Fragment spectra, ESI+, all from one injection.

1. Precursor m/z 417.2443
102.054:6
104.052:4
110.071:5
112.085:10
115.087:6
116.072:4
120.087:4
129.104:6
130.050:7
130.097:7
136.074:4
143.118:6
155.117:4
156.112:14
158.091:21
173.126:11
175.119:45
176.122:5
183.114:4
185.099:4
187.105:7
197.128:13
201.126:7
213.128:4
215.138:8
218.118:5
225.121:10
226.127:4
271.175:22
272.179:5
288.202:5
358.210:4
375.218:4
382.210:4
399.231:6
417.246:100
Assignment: Mass differences fit H2O + NH3 to 382.210, C5H7NO3 to 288.202. Best ion formula, uncertain: C17H33N6O6+. RT 0.7 min.
Structure candidates for C17H32N6O6 [M+H]+, most likely first: glutamylisoleucylarginine, CCC(C)C(NC(=O)C(N)CCC(=O)O)C(=O)NC(CCCN=C(N)N)C(=O)O, p=0.30; CC(C)CC(NC(=O)CCC(N)C(=O)O)C(=O)NC(CCCN=C(N)N)C(=O)O, p=0.06; none of these, p=0.64

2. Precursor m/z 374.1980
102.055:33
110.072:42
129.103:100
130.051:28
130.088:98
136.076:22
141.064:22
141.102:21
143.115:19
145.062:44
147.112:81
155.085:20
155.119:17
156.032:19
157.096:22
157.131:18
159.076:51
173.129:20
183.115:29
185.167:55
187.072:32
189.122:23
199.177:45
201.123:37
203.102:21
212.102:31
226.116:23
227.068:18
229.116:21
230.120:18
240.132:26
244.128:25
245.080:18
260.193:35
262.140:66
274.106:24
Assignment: By mass alone: 155.119 C8H15N2O+, 130.088 C6H12NO2+, 102.055 C4H8NO2+. No formula scored well. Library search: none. RT 0.5 min.

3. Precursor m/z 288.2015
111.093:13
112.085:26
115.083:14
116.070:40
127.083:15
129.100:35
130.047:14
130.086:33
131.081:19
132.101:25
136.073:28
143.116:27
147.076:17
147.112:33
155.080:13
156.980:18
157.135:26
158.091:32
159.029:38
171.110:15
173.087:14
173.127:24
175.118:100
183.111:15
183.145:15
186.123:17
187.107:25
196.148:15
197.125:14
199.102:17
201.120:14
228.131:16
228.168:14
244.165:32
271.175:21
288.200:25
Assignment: Mass differences fit NH3 to 271.175. By mass alone: 111.093 C6H11N2+. No formula scored well. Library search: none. RT 0.4 min.

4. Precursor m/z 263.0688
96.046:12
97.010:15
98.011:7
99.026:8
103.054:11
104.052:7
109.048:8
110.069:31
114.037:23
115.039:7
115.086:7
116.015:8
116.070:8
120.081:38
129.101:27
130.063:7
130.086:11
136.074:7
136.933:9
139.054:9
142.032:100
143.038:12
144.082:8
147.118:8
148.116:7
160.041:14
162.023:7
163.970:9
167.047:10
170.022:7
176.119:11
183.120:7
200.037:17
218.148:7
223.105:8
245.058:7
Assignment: C9H15N2O5S+; most likely C9H14N2O5S as [M+H]+. No structure assigned. Class: Carboxylic acids and derivatives. This scan alone may not settle the call. RT 0.5 min.

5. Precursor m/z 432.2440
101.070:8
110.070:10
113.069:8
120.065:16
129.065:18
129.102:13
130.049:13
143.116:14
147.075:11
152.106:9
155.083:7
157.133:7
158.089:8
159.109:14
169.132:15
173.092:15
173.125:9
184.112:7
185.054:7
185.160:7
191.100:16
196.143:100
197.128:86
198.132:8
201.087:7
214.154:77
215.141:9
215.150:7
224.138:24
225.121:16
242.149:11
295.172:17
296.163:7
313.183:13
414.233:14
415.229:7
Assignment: Mass differences fit H2O to 414.233. C18H34N5O7+; most likely C18H33N5O7 as [M+H]+. No structure assigned. This scan alone may not settle the call. RT 0.7 min.
Structure candidates for C18H33N5O7 [M+H]+, most likely first: CC(C)CC(NC(=O)C(N)CCC(N)=O)C(=O)NC(C)C(=O)NC(C(=O)O)C(C)O (in silico), p=0.10; CCC(C)C(NC(=O)C(N)CCC(N)=O)C(=O)NC(C)C(=O)NC(C(=O)O)C(C)O (in silico), p=0.05; none of these, p=0.85

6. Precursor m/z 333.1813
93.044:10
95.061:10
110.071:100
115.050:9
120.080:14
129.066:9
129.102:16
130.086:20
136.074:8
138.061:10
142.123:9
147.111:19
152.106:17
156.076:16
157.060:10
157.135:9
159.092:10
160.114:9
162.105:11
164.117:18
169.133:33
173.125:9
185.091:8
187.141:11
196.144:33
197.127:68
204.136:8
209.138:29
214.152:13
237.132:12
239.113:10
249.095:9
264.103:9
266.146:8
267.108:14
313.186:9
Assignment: By mass alone: 157.135 C8H17N2O+, 147.111 C6H15N2O2+, 95.061 C5H7N2+. No formula scored well. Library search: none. RT 0.6 min.

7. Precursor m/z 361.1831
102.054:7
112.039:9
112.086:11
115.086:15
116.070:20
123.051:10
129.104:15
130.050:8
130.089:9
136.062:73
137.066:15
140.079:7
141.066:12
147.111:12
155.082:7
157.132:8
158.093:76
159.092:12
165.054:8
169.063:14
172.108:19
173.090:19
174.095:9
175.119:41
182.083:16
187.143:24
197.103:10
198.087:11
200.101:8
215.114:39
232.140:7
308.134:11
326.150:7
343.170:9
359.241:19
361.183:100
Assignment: C13H25N6O6+; most likely C13H24N6O6 as [M+H]+. No structure assigned. RT 0.4 min.

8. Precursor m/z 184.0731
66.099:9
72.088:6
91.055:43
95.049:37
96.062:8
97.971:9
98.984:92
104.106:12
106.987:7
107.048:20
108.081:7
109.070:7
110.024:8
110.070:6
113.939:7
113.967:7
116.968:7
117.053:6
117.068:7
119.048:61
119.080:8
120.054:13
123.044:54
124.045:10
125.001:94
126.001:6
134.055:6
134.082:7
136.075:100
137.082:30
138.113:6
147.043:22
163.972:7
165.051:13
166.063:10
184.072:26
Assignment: Mass differences fit C3H9N to 125.001, HPO3 to 104.106. Ion formula C5H15NO4P+; adduct and structure open. Possibly formed in the source. RT 0.3 min.

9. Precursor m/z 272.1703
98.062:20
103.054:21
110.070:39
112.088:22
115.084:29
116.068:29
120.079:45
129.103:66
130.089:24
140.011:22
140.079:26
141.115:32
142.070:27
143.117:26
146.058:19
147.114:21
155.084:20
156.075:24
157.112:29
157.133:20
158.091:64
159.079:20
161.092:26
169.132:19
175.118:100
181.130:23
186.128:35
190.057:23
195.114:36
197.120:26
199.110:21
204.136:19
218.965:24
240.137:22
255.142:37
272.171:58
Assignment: No formula scored well. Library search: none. RT 0.7 min.

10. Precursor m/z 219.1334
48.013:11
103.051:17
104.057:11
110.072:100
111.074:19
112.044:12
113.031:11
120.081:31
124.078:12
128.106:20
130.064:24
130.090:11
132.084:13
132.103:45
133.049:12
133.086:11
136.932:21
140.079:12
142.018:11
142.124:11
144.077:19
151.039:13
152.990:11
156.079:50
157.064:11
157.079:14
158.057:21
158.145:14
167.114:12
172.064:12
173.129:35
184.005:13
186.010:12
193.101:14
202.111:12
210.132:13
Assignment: Mass differences fit CH2O2 to 173.129. Best ion formula, uncertain: C9H19N2O4+. This scan alone may not settle the call. RT 0.6 min.

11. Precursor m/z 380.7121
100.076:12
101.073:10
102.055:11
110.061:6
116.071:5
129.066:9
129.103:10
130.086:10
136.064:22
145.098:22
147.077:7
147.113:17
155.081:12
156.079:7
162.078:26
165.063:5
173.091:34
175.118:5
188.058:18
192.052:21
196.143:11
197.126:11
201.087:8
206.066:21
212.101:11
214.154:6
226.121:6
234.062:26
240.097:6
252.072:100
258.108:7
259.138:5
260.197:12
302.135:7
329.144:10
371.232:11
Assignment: By mass alone: 116.071 C5H10NO2+, 102.055 C4H8NO2+. No formula scored well. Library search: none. RT 0.6 min.

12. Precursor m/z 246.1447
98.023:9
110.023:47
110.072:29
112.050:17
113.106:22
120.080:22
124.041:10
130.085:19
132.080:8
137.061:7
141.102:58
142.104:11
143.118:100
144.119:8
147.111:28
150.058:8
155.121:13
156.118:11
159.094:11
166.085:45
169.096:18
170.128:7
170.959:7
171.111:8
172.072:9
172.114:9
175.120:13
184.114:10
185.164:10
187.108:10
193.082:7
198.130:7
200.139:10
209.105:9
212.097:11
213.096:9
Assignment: By mass alone: 147.111 C6H15N2O2+, 113.106 C6H13N2+. Formula candidates: C10H20N3O4+ 0.73. Top candidate: [M+H]+ of C10H19N3O4. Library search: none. RT 0.6 min.

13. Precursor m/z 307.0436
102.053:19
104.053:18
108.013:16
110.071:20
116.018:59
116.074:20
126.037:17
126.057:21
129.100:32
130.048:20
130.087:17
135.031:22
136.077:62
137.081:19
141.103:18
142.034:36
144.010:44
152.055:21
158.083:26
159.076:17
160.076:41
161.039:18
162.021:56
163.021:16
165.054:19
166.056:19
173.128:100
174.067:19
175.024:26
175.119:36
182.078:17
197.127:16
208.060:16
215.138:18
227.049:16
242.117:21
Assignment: Best ion formula, uncertain: C10H12KN4O5+. Another ion of the same compound would help confirm this. Much of the strong signal is not assigned to this ion. RT 0.4 min.

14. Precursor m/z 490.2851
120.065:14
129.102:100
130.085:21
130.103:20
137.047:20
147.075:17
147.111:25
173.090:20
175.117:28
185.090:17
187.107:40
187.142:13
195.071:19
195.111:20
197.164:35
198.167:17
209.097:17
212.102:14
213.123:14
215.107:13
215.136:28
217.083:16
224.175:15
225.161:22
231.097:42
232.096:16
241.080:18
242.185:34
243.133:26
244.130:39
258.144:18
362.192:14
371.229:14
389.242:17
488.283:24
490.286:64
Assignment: By mass alone: 147.111 C6H15N2O2+, 147.075 C5H11N2O3+. No formula scored well. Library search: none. RT 0.4 min.

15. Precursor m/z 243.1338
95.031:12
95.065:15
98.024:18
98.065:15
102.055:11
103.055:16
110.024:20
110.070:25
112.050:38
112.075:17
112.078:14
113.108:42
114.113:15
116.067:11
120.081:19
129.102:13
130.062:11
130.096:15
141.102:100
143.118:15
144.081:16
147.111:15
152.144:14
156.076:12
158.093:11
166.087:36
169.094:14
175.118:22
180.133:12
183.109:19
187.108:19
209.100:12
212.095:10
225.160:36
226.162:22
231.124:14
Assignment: Best ion formula, uncertain: C11H19N2O4+. RT 0.6 min.

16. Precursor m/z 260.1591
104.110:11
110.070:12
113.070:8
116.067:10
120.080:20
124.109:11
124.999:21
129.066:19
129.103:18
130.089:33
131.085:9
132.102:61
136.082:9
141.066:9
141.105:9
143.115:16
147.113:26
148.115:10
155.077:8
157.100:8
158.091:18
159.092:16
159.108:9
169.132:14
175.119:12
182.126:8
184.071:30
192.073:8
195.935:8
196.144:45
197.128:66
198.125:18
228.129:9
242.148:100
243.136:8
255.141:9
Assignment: Mass differences fit H2O to 242.148, CH2O2 + H2O to 196.144. Best ion formula, uncertain: C11H22N3O4+. This scan alone may not settle the call. RT 0.7 min.

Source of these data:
Sample origin: Mus musculus
Instrument: maXis
Preparation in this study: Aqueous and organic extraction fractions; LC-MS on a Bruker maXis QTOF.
This injection: extract: aqueous
Dataset: Mouse dataset
Tags: Mouse
MassIVE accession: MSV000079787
